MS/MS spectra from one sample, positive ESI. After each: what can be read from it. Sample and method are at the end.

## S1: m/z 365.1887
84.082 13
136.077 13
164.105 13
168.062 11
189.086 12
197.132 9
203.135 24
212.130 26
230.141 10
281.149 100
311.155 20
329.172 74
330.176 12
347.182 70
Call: Precursor loses C6H10O5 to 203.135. Retention time: 1.5 min.

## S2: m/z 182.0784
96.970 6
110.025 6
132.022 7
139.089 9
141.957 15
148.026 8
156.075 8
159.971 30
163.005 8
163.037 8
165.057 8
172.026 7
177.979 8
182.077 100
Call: Likely inorganic or metal-containing ion. This scan alone may not settle the call. Retention time: 1.5 min.

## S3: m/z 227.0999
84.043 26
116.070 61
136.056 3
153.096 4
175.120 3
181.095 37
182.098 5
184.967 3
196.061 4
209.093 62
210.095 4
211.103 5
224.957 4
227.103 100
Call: Precursor loses CH2O2 to 181.095. Small ions: 116.070 C5H10NO2+. Retention time: 1.9 min.

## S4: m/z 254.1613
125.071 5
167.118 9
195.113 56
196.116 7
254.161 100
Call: [M+H]+ of C11H19N5O2; a weak lead is Verpacamide A, NC(N)=NCCCC1NC(=O)C2CCCN2C1=O or something close to it. Class: Carboxylic acids and derivatives. This scan alone may not settle the call. Retention time: 1.9 min.
Annotated peaks: 125.071: C6H9N2O+; 167.118: C9H15N2O+; 195.113: C10H15N2O2+; 254.161: C11H20N5O2+ precursor
Chance of each structure for C11H19N5O2 [M+H]+: Verpacamide A, NC(N)=NCCCC1NC(=O)C2CCCN2C1=O: 0.54; other: 0.46

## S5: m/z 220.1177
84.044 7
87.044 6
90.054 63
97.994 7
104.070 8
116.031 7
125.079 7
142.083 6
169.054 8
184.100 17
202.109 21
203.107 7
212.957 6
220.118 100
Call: Ion C9H18NO5+, likely [M+H]+ of C9H17NO5; structure open. Retention time: 2.0 min.
Annotated peaks: 84.044: C4H6NO+; 87.044: C4H7O2+; 90.054: C3H8NO2+; 104.070: C4H10NO2+; 220.118: C9H18NO5+ precursor
Chance of each structure for C9H17NO5 [M+H]+: pantothenic acid, CC(C)(CO)C(O)C(=O)NCCC(=O)O: 0.36; other: 0.64

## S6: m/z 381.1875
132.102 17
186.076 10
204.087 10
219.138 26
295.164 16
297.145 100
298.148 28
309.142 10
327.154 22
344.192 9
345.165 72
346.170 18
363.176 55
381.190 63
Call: Precursor loses H2O to 363.176, 2 H2O to 345.165. Small ions: 132.102 C6H14NO2+. Ranked ion formulas (unconfirmed): C15H29N2O9+ (score 0.50, explains 69%). Retention time: 2.0 min.

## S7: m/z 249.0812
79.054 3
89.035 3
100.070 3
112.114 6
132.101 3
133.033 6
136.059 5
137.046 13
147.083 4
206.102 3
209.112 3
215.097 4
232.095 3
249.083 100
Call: Small ions: 137.046 C5H5N4O+. Retention time: 2.0 min.

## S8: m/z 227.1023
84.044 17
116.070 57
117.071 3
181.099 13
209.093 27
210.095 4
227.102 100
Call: [M+H]+ of C10H14N2O4; a weak lead is PyroGlu-Pro, O=C1CCC(C(=O)N2CCCC2C(=O)O)N1 or something close to it. This scan alone may not settle the call. Retention time: 2.0 min.
Annotated peaks: 84.044: C4H6NO+; 116.070: C5H10NO2+; 227.102: C10H15N2O4+ precursor
Chance of each structure for C10H14N2O4 [M+H]+: PyroGlu-Pro, O=C1CCC(C(=O)N2CCCC2C(=O)O)N1: 0.18; CC1=NC(C(=O)N2CCCC2C(=O)O)CO1: 0.05; other: 0.77

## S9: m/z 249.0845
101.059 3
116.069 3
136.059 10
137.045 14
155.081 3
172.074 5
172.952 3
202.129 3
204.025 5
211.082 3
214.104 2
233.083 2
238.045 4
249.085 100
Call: The ion is C10H14N2NaO4+. Another ion of the same compound would help confirm this. Retention time: 2.0 min.

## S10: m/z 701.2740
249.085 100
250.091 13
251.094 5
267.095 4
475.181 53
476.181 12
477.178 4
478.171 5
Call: Not annotated. Retention time: 2.0 min.

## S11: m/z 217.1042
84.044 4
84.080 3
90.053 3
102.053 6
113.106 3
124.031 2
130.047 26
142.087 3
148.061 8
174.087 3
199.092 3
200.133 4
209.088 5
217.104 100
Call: Precursor loses H2O to 199.092. Small ions: 174.087 C6H12N3O3+, 84.080 C5H10N+, 84.044 C4H6NO+. Retention time: 2.1 min.

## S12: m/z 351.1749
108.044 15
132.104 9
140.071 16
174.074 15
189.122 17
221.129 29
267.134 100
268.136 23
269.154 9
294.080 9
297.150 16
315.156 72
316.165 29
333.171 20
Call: Best ion formula, uncertain: C14H27N2O8+. This scan alone may not settle the call. Retention time: 2.1 min.

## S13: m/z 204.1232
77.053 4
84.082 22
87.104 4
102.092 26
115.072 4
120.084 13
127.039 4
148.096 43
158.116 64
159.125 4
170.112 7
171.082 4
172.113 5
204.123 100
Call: The ion is C9H18NO4+. Class: Carboxylic acids and derivatives. This scan alone may not settle the call. Retention time: 2.1 min.
Annotated peaks: 84.082: C5H10N+; 102.092: C5H12NO+; 127.039: C6H7O3+; 148.096: C6H14NO3+; 158.116: C8H16NO2+; 204.123: C9H18NO4+ precursor

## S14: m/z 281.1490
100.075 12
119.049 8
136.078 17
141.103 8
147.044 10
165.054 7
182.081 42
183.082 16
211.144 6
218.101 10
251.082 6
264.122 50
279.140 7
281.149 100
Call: Best ion formula, uncertain: C14H21N2O4+. Retention time: 2.1 min.
Annotated peaks: 100.075: C5H10NO+; 119.049: C8H7O+; 141.103: C7H13N2O+; 147.044: C9H7O2+; 165.054: C9H9O3+; 182.081: C9H12NO3+; 211.144: C11H19N2O2+; 264.122: C14H18NO4+; 281.149: C14H21N2O4+ precursor
Chance of each structure for C14H20N2O4 [M+H]+: 2-(5-aminopentanoylamino)-3-(4-hydroxyphenyl)propanoic acid, NCCCCC(=O)NC(Cc1ccc(O)cc1)C(=O)O: 0.15; 2-(4-aminopentanoylamino)-3-(4-hydroxyphenyl)propanoic acid, CC(N)CCC(=O)NC(Cc1ccc(O)cc1)C(=O)O: 0.13; CC(CN)CC(=O)NC(Cc1ccc(O)cc1)C(=O)O: 0.04; other: 0.68

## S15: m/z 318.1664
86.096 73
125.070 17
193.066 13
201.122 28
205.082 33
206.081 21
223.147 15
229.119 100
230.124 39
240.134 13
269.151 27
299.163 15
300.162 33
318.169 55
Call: Small ions: 86.096 C5H12N+. Retention time: 2.2 min.

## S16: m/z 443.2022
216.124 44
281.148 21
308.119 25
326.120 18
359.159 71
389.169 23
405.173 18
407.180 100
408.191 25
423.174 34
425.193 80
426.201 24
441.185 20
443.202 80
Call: Ion C20H31N2O9+, likely [M+H]+ of C20H30N2O9; structure open. Retention time: 2.2 min.

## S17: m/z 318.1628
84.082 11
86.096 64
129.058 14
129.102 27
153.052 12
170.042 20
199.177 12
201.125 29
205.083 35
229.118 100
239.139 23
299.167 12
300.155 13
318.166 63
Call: Small ions: 129.102 C6H13N2O+, 86.096 C5H12N+. Retention time: 2.2 min.

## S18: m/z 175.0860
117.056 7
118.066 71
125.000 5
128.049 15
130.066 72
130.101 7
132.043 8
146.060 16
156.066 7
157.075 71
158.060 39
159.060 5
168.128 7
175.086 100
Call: Ion C10H11N2O+, likely [M+H]+ of C10H10N2O; structure open. Class: Indoles and derivatives. This scan alone may not settle the call. Retention time: 2.2 min.
Annotated peaks: 118.066: C8H8N+; 128.049: C9H6N+; 130.066: C9H8N+; 146.060: C9H8NO+; 157.075: C10H9N2+; 158.060: C10H8NO+; 175.086: C10H11N2O+ precursor
Chance of each structure for C10H10N2O [M+H]+: indole-3-acetamide, NC(=O)Cc1c[nH]c2ccccc12: 0.25; other: 0.75

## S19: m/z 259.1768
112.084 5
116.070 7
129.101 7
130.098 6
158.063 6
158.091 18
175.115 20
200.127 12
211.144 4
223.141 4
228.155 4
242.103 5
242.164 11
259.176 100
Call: Ion C11H23N4O3+, likely [M+H]+ of C11H22N4O3; structure open. Retention time: 2.2 min.

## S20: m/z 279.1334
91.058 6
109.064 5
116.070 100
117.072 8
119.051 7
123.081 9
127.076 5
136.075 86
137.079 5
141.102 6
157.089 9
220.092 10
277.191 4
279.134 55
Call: Likely tyrosyl-proline, NC(Cc1ccc(O)cc1)C(=O)N1CCCC1C(=O)O or a close isomer (C14H18N2O4, [M+H]+). Retention time: 2.3 min.
Annotated peaks: 109.064: C7H9O+; 116.070: C5H10NO2+; 123.081: C8H11O+; 136.075: C8H10NO+; 141.102: C7H13N2O+; 279.134: C14H19N2O4+ precursor
Chance of each structure for C14H18N2O4 [M+H]+: tyrosyl-proline, NC(Cc1ccc(O)cc1)C(=O)N1CCCC1C(=O)O: 0.45; NC(Cc1cccc(O)c1)C(=O)N1CCCC1C(=O)O (in silico): 0.03; other: 0.52

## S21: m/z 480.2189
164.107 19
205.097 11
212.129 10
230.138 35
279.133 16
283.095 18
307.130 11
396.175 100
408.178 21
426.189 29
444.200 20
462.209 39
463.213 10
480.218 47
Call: Best ion formula, uncertain: C19H34N3O11+. This scan alone may not settle the call. Retention time: 2.3 min.

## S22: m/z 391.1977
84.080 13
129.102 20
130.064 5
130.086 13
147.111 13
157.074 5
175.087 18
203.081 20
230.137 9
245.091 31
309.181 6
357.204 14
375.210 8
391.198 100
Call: Ion C19H27N4O5+, likely [M+H]+ of C19H26N4O5; structure open. Retention time: 2.3 min.
Annotated peaks: 129.102: C6H13N2O+; 130.064: C9H8N+; 130.086: C6H12NO2+; 175.087: C10H11N2O+; 203.081: C11H11N2O2+; 245.091: C13H13N2O3+; 309.181: C16H25N2O4+
Chance of each structure for C19H26N4O5 [M+H]+: NCCCCC(NC(=O)CC1NC(=O)C(Cc2ccccc2)NC1=O)C(=O)O (in silico): 0.15; other: 0.85

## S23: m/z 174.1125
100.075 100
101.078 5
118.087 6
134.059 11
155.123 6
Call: Ion C8H16NO3+, likely [M+H]+ of C8H15NO3; structure open. This scan alone may not settle the call. Retention time: 2.3 min.
Annotated peaks: 100.075: C5H10NO+

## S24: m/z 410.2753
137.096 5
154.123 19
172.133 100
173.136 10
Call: Ranked ion formulas (unconfirmed): C19H40NO8+ (score 0.70, explains 75%). Under C19H40NO8+: fragments: 172.133 C9H18NO2+, 154.123 C9H16NO+, 137.096 C9H13O+. Retention time: 2.4 min.

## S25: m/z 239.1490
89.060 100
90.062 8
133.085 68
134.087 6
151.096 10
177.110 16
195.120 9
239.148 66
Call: [M+H]+ of C10H22O6, probably pentaethylene glycol, OCCOCCOCCOCCOCCO. This scan alone may not settle the call. Retention time: 2.4 min.
Annotated peaks: 89.060: C4H9O2+; 133.085: C6H13O3+; 151.096: C6H15O4+; 239.148: C10H23O6+ precursor
Chance of each structure for C10H22O6 [M+H]+: pentaethylene glycol, OCCOCCOCCOCCOCCO: 0.86; other: 0.14

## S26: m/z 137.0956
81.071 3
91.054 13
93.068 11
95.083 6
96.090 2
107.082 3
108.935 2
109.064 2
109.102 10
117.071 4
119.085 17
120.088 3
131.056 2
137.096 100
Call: Best ion formula, uncertain: C9H13O+. This scan alone may not settle the call. Retention time: 2.4 min.
Annotated peaks: 91.054: C7H7+; 109.102: C8H13+; 119.085: C9H11+; 137.096: C9H13O+ precursor

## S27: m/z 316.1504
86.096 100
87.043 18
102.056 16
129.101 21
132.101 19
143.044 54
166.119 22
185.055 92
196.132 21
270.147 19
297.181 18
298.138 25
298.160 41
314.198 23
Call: Best ion formula, uncertain: C13H22N3O6+. Retention time: 2.4 min.
Annotated peaks: 86.096: C5H12N+; 87.043: C4H7O2+; 129.101: C6H13N2O+; 143.044: C5H7N2O3+; 166.119: C5H16N3O3+; 185.055: C7H9N2O4+

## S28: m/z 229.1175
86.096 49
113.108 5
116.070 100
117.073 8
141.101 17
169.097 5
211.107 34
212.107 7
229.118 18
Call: Ion C10H17N2O4+, likely [M+H]+ of C10H16N2O4; structure open. This scan alone may not settle the call. Retention time: 2.5 min.
Annotated peaks: 86.096: C5H12N+; 116.070: C5H10NO2+; 141.101: C7H13N2O+; 169.097: C8H13N2O2+; 211.107: C10H15N2O3+; 229.118: C10H17N2O4+ precursor
Chance of each structure for C10H16N2O4 [M+H]+: CC(C)CC1NC(=O)C(CC(=O)O)NC1=O: 0.19; other: 0.81

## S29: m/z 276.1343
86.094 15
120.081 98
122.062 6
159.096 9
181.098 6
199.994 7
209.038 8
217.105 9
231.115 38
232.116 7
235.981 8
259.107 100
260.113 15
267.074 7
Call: Best ion formula, uncertain: C14H18N3O3+. Retention time: 2.5 min.
Annotated peaks: 120.081: C8H10N+; 181.098: C9H13N2O2+; 259.107: C14H15N2O3+

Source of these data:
Source: Homo sapiens
Instrument: maXis impact HD
Material: stool (fecal swab)
Method: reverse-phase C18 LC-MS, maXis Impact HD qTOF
Extract: 90% ethanol-water
Data set: American Gut Phase 1 - Metabolomics
Keywords: human, stool, fecal, metabolome
